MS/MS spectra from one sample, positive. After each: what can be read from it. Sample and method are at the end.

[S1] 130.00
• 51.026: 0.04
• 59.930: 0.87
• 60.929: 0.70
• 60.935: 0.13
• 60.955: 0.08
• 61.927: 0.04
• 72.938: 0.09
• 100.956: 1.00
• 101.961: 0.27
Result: Reads as inorganic or metal-containing ion. (p = 0.80). Observed at 791 s.

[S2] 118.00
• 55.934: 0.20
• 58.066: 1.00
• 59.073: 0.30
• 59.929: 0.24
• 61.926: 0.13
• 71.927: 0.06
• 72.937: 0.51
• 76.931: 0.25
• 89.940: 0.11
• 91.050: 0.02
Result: Reads as inorganic or metal-containing ion. (p = 0.80). Observed at 790 s.

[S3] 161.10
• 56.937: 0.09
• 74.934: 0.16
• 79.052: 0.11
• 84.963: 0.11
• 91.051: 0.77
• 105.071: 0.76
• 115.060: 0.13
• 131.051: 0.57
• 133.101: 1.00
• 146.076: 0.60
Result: No formula scored well. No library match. Observed at 790 s.

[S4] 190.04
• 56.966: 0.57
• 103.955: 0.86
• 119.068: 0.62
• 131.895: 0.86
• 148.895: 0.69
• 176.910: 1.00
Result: Reads as inorganic or metal-containing ion. A better scan would help confirm this. (p = 0.78). Observed at 789 s.

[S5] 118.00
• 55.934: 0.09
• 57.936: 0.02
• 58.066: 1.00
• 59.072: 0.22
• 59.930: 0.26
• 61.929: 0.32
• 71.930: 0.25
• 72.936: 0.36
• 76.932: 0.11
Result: Reads as inorganic or metal-containing ion. A better scan would help confirm this. (p = 0.78). Observed at 788 s.

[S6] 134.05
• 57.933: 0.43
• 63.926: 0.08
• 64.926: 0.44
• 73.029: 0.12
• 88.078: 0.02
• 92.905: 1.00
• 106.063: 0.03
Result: Reads as inorganic or metal-containing ion. (p = 0.80). Observed at 790 s.

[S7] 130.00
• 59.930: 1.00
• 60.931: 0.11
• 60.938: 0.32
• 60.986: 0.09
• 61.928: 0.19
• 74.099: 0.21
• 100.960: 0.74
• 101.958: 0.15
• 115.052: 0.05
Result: Reads as inorganic or metal-containing ion. (p = 0.80). Observed at 788 s.

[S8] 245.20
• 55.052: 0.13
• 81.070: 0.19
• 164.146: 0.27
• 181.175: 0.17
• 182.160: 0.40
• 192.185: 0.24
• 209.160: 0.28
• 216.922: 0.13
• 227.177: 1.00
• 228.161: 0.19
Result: Reads as inorganic or metal-containing ion. A better scan would help confirm this. (p = 0.78) The spectrum may be mixed. Observed at 793 s.

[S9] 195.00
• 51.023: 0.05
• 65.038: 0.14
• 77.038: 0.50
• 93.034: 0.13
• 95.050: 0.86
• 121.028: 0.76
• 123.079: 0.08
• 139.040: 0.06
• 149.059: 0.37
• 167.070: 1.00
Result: No formula scored well. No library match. Observed at 793 s.

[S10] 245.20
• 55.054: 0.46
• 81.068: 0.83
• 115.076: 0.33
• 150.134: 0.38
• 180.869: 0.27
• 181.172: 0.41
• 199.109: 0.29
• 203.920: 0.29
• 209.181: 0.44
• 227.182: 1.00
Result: Reads as inorganic or metal-containing ion. A better scan would help confirm this. (p = 0.78). Observed at 791 s.

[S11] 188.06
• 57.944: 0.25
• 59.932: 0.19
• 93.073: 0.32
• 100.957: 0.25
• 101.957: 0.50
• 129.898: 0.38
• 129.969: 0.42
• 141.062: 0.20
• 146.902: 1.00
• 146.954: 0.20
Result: Reads as inorganic or metal-containing ion. A better scan would help confirm this. (p = 0.78). Observed at 789 s.

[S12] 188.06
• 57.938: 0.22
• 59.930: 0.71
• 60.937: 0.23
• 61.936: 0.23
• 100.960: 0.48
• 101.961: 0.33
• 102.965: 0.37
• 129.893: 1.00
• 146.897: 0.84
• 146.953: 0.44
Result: Reads as inorganic or metal-containing ion. (p = 0.80). Observed at 794 s.

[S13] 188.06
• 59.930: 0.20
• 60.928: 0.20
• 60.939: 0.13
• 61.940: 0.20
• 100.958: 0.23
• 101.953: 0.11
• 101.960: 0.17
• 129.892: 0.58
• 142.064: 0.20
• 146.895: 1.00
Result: Reads as inorganic or metal-containing ion. (p = 0.80). Observed at 792 s.

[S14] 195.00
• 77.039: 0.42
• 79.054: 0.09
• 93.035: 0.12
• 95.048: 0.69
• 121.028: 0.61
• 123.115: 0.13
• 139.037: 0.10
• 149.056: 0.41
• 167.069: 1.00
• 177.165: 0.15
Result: No formula scored well. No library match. Observed at 788 s.

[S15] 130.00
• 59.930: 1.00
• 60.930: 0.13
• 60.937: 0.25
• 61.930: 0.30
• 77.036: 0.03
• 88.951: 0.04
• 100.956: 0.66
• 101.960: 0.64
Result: Reads as inorganic or metal-containing ion. (p = 0.80). Observed at 793 s.

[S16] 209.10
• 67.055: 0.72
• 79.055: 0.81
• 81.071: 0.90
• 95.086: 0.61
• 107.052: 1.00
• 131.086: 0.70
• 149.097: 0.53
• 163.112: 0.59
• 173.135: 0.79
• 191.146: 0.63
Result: Reads as inorganic or metal-containing ion. A better scan would help confirm this. (p = 0.78). Observed at 789 s.

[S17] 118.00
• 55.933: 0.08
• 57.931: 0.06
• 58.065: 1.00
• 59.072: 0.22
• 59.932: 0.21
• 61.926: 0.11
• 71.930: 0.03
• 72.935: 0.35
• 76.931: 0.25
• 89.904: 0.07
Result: Reads as inorganic or metal-containing ion. A better scan would help confirm this. (p = 0.78). Observed at 793 s.

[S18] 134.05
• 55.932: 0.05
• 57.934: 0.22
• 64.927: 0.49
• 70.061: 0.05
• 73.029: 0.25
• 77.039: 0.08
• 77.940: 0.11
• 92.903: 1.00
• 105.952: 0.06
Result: Reads as inorganic or metal-containing ion. A better scan would help confirm this. (p = 0.78). Observed at 792 s.

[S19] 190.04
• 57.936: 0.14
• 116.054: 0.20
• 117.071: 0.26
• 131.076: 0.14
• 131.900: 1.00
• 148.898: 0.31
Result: Reads as inorganic or metal-containing ion. A better scan would help confirm this. (p = 0.78). Observed at 792 s.

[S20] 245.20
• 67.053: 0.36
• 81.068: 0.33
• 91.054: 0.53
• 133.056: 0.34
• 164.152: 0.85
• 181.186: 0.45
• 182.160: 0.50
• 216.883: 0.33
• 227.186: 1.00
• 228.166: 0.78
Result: Reads as inorganic or metal-containing ion. A better scan would help confirm this. (p = 0.78). Observed at 789 s.

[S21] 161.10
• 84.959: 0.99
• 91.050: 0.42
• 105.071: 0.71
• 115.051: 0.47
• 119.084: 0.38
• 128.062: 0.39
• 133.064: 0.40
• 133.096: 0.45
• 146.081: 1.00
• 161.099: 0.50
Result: No formula scored well. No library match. Observed at 788 s.

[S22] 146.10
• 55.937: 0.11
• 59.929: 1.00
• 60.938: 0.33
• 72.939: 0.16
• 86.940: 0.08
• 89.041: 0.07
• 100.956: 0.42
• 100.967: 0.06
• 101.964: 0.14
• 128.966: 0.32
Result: Reads as inorganic or metal-containing ion. (p = 0.80) The spectrum may be mixed. Observed at 790 s.

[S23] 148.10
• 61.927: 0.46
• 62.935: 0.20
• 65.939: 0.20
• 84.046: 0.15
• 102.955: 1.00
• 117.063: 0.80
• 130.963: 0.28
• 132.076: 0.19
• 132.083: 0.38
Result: Reads as inorganic or metal-containing ion. A better scan would help confirm this. (p = 0.78). Observed at 792 s.

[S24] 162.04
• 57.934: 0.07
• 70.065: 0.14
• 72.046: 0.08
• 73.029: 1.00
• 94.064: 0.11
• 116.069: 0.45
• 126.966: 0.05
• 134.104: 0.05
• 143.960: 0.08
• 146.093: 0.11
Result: No formula scored well. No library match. Observed at 794 s.

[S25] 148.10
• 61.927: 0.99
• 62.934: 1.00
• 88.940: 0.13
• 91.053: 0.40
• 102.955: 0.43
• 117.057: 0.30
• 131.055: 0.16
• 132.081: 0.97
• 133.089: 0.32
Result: Reads as inorganic or metal-containing ion. A better scan would help confirm this. (p = 0.78). Observed at 790 s.

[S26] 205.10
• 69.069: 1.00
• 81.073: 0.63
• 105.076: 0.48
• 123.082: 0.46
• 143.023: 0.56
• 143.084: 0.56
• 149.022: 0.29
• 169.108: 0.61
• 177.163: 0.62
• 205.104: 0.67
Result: No formula scored well. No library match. Observed at 788 s.

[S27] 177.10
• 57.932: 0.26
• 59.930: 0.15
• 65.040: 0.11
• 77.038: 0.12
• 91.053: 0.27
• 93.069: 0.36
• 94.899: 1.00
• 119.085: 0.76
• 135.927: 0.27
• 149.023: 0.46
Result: No formula scored well. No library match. Observed at 788 s.

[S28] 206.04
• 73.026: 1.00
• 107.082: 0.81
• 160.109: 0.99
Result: Reads as siloxane background ion. A better scan would help confirm this. (p = 0.93). Observed at 794 s.

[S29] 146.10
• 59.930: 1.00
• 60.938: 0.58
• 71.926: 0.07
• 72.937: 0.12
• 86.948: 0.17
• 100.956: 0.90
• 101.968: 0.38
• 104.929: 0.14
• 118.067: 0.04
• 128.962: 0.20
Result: Reads as inorganic or metal-containing ion. (p = 0.80). Observed at 792 s.

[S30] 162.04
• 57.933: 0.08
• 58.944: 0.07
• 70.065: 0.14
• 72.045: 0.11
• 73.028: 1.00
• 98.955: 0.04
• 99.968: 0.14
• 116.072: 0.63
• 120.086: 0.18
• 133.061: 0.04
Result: No formula scored well. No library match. Observed at 789 s.

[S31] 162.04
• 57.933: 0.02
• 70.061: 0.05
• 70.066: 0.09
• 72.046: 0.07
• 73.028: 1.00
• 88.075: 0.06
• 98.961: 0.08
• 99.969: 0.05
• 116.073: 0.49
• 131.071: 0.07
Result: No formula scored well. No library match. Observed at 791 s.

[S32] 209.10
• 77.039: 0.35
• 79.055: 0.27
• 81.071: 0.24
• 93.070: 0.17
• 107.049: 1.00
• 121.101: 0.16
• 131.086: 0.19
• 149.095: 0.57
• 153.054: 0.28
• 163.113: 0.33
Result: Reads as inorganic or metal-containing ion. A better scan would help confirm this. (p = 0.78). Observed at 793 s.

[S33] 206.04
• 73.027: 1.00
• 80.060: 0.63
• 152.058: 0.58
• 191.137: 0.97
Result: Reads as siloxane background ion. A better scan would help confirm this. (p = 0.93). Observed at 792 s.

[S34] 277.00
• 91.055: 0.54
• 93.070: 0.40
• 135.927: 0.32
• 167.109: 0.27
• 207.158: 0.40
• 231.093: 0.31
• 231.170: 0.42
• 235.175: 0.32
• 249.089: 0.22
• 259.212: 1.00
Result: No formula scored well. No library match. Observed at 793 s.

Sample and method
Sample origin: Mus musculus
Acquired on: ABI Sciex 5600 TripleTOF
Genotype: wild type
Treatment: PCB126
Material: serum
Run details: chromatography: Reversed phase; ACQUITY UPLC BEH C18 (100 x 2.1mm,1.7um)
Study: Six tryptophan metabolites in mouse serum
